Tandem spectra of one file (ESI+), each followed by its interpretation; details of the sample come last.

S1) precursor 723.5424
(540.475 18),(664.468 27) = C36H68NNaO6P+ (loss of C3H9N),(723.542 100) = precursor.
Tentatively the lipid SM 34:2;O2 (C39H77N2O6P, [M+Na]+). tR 316 s.

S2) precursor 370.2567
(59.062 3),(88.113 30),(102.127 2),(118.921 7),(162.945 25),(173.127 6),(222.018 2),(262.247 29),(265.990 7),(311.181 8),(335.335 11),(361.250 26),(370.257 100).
Neutral losses: C3H9N to 311.181. Low-mass fragments fit 102.127 C6H16N+, 88.113 C5H14N+. No formula scored well. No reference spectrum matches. tR 316 s.

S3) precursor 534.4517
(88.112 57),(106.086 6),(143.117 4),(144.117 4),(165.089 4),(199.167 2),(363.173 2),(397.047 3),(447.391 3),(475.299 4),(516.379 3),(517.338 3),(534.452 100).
Low-mass fragments fit 106.086 C4H12NO2+, 88.112 C5H14N+. No formula scored well. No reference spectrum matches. tR 323 s.

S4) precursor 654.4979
(119.085 9) = C9H11+,(461.436 100) = C31H57O2+,(485.437 6) = C33H57O2+,(526.436 3),(527.447 3),(581.245 9),(601.451 14),(637.305 24),(637.465 6) = C37H65O8+ (loss of NH3),(654.497 40) = precursor.
C37H68NO8+; most likely C37H64O8 as [M+NH4]+. No structure assigned. tR 324 s.

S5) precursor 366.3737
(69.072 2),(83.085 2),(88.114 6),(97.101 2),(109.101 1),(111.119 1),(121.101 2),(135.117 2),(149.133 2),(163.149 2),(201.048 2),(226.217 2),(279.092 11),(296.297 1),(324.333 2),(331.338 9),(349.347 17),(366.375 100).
Neutral losses: NH3 to 349.347. Low-mass fragments fit 163.149 C12H19+, 149.133 C11H17+, 135.117 C10H15+, 121.101 C9H13+, 109.101 C8H13+, 97.101 C7H13+, 83.085 C6H11+. No formula scored well. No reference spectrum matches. tR 324 s.

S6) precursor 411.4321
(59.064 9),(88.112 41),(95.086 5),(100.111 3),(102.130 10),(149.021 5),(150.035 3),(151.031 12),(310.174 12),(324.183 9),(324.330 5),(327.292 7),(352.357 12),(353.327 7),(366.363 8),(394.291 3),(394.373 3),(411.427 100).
Neutral losses: C3H9N to 352.357. Low-mass fragments fit 100.111 C6H14N+, 95.086 C7H11+, 88.112 C5H14N+. Tentative formulas, best first: C26H55N2O+ 0.14. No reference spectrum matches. tR 324 s.

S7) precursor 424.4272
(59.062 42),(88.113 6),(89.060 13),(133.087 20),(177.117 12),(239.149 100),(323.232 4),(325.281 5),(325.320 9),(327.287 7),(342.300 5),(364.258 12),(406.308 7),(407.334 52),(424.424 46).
Low-mass fragments fit 89.060 C4H9O2+, 88.113 C5H14N+. No formula scored well. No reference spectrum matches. tR 324 s.

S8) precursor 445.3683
(121.099 3),(135.115 2) = C10H15+,(139.075 8) = C8H11O2+,(139.115 2),(165.091 4) = C10H13O2+,(179.069 3) = C10H11O3+,(185.118 11) = C10H17O3+,(186.120 8),(193.085 2) = C11H13O3+,(204.124 3),(289.286 6) = C21H37+,(307.302 7) = C21H39O+,(316.257 4),(385.336 3),(417.371 6) = C28H49O2+ (loss of CO),(427.358 10) = C29H47O2+ (loss of H2O),(428.370 36),(445.369 100) = precursor.
Ion formula probably C29H49O3+. tR 329 s.

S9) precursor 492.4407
(100.113 4),(101.113 3),(102.128 100),(363.169 9),(419.235 4),(429.375 11) = C29H49O2+ (loss of C2H9NO),(447.347 5),(475.301 6).
Ion formula probably C31H58NO3+. tR 330 s.

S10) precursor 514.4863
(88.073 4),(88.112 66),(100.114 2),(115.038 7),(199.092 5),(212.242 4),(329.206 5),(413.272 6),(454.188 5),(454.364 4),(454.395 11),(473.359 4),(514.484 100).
Low-mass fragments fit 88.112 C5H14N+. Tentative formulas, best first: C31H64NO4+ 0.24. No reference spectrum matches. tR 330 s.

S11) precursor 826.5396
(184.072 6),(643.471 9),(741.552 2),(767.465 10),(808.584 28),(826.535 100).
The ion is C46H78NNaO8P+. tR 331 s.

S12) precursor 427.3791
(88.111 8),(100.110 8),(102.128 3),(111.118 4) = C8H15+,(121.099 7),(139.112 15) = C9H15O+,(149.098 11),(167.102 10),(185.116 93) = C10H17O3+,(297.240 25) = C18H33O3+,(315.236 5),(315.258 16),(323.028 3),(340.224 7),(343.172 4),(344.206 11),(410.285 6),(427.379 100) = precursor.
C26H51O4+; most likely C26H50O4 as [M+H]+. No structure assigned. Class: Fatty Acyls. This scan alone may not settle the call. tR 332 s.
Structure candidates for C26H50O4 [M+H]+, most likely first: bis (2ethylhexyl) sebacate, CCCCC(CC)COC(=O)CCCCCCCCC(=O)OCC(CC)CCCC: 0.06; Dioctyl sebacate, CCCCCCCCOC(=O)CCCCCCCCC(=O)OCCCCCCCC: 0.05; other: 0.89

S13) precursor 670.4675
(105.070 11) = C8H9+,(413.326 6) = C24H45O5+,(533.384 8) = C32H53O6+,(547.364 4) = C32H51O7+,(653.441 100) = C40H61O7+ (loss of NH3),(670.468 65) = precursor.
Tentatively CCCCCCCCCCCCCCCCCC(=O)OCC(O)C1OC(c2ccc(C)cc2)OC2COC(c3ccc(C)cc3)OC21 or a related isomer (C40H60O7, [M+NH4]+). tR 342 s.
Structure candidates for C40H60O7 [M+NH4]+, most likely first: CCCCCCCCCCCCCCCCCC(=O)OCC(O)C1OC(c2ccc(C)cc2)OC2COC(c3ccc(C)cc3)OC21: 0.59; other: 0.41

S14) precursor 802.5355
(184.074 2),(412.415 3) = C26H54NO2+,(597.486 1),(619.466 11),(743.460 13) = C41H69NaO8P+ (loss of C3H9N),(744.555 2),(802.540 100) = precursor.
Likely the lipid PC 36:5 (C44H78NO8P, [M+Na]+). tR 346 s.

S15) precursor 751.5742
(309.285 1),(414.262 1),(476.311 1),(568.509 12),(579.532 2),(692.501 18) = C38H72NNaO6P+ (loss of C3H9N),(733.567 1) = C41H79N2NaO5P+ (loss of H2O),(751.571 100) = precursor.
C41H81N2NaO6P+; most likely C41H81N2O6P as [M+Na]+. No structure assigned. Class: Sphingolipids. tR 363 s.

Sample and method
Species: Rattus norvegicus
Sample: material: plasma; method: RP LC-QTOF
Data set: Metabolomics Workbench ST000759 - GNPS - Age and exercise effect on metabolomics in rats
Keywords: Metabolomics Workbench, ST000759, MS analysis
